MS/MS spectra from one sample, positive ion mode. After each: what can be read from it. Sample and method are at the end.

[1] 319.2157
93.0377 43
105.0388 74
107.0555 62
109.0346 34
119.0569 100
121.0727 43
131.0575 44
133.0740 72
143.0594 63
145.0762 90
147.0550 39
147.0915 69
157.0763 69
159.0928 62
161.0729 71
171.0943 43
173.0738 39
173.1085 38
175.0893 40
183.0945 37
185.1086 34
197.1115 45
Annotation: Small ions: 145.0762 C9H9N2+. Formula: undetermined. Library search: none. Observed at 1.3 min.

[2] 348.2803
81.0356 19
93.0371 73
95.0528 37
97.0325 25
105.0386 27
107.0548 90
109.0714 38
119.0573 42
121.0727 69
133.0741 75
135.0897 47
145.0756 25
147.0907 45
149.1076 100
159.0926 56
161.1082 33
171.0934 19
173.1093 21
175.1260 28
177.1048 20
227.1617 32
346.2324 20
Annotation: Small ions: 145.0756 C9H9N2+. Formula: undetermined. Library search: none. Observed at 3.7 min.

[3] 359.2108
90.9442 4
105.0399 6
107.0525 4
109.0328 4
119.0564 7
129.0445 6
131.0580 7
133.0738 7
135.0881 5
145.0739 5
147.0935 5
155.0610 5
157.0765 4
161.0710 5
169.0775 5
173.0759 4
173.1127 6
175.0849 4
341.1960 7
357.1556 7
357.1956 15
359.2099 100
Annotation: Small ions: 129.0445 C8H5N2+. Formula: undetermined. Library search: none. Observed at 0.7 min.

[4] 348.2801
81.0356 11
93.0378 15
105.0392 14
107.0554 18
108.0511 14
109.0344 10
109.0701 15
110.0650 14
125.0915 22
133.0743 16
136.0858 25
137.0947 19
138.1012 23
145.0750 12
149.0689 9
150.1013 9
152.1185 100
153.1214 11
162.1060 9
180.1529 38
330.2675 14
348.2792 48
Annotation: Formula: undetermined. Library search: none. Observed at 2.6 min.

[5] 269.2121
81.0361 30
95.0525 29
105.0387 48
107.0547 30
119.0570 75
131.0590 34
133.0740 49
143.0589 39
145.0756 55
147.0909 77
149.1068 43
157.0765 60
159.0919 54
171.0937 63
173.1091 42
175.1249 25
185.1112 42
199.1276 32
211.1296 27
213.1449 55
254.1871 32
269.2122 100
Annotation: Formula: undetermined. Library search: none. Observed at 2.9 min.

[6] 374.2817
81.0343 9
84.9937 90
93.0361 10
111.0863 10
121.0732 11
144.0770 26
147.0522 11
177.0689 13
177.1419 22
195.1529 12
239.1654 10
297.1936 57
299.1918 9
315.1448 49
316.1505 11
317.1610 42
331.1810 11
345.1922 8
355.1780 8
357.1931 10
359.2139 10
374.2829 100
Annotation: Small ions: 144.0770 C5H10N3O2+. Formula: undetermined. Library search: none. Observed at 2.1 min.

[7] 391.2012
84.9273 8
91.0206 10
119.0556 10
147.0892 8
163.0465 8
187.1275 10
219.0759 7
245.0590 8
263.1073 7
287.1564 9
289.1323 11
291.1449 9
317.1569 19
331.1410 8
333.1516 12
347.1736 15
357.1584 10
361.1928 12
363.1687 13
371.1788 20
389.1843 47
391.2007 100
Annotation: Ion formula probably C24H27N2O3+. A better scan would help confirm this. Observed at 0.9 min.

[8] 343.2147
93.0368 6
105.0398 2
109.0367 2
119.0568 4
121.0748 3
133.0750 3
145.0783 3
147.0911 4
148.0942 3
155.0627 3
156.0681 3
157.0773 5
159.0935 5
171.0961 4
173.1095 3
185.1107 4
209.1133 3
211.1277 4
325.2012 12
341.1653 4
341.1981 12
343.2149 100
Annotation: Formula: undetermined. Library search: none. Observed at 2.8 min.

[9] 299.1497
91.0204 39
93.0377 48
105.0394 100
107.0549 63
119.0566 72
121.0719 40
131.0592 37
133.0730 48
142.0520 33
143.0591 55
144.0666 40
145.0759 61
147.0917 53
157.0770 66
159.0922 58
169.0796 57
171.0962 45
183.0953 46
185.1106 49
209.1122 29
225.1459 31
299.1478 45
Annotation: Small ions: 145.0759 C9H9N2+. Formula: undetermined. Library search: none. Observed at 3.3 min.

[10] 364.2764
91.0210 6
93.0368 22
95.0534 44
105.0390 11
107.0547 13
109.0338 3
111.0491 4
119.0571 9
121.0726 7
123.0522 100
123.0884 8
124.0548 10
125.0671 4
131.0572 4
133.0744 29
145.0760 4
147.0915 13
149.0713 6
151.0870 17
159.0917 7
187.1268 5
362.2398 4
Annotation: Small ions: 151.0870 C8H11N2O+. Formula: undetermined. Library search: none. Observed at 2.2 min.

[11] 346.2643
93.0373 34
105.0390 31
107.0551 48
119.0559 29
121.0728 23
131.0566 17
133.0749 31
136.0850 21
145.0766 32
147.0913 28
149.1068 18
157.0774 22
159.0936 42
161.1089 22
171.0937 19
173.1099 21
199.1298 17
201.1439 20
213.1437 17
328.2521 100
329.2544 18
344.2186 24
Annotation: Precursor loses H2O to 328.2521. Small ions: 145.0766 C9H9N2+. Formula: undetermined. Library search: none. Observed at 3.5 min.

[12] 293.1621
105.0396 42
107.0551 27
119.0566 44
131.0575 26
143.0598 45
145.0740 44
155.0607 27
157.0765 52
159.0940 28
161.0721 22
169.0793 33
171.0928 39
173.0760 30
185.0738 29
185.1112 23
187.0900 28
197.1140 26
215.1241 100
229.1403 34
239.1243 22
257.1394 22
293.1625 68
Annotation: Precursor loses 2 H2O to 257.1394. Small ions: 155.0607 C10H7N2+, 143.0598 C9H7N2+. Formula: undetermined. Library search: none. Observed at 0.8 min.

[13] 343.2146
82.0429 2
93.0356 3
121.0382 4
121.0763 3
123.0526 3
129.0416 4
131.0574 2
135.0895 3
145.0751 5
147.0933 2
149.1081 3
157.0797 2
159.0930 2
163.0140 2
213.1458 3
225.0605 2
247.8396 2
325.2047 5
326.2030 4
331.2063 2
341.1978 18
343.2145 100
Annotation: Tentative formulas, best first: C17H32N2O3P+ (45% of fragment height). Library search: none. Observed at 2.2 min.

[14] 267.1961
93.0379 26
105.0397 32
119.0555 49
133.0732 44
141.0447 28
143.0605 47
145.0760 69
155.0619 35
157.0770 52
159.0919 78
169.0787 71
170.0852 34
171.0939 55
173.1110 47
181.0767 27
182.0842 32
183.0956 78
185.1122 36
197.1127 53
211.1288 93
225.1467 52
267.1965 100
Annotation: Formula: undetermined. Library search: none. Observed at 3.9 min.

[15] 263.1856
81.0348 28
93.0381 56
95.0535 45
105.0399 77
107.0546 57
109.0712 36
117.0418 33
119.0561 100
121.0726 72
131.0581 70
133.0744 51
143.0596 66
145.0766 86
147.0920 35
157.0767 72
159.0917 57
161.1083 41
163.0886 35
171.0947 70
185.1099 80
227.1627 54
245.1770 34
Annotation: Small ions: 145.0766 C9H9N2+. Formula: undetermined. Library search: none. Observed at 2.4 min.

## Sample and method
Species: Sarcophyton trocheliophorum
MS platform: maXis
Sample metadata: material: soft coral tissue, dried; extract: dichloromethane-methanol (1:1); latitude and longitude as deposited: 7.54 N, 134.47 E; method: C18 reverse phase, ESI positive, maXis
Study: Sarcophyton coral samples from Palau
Keywords: coral
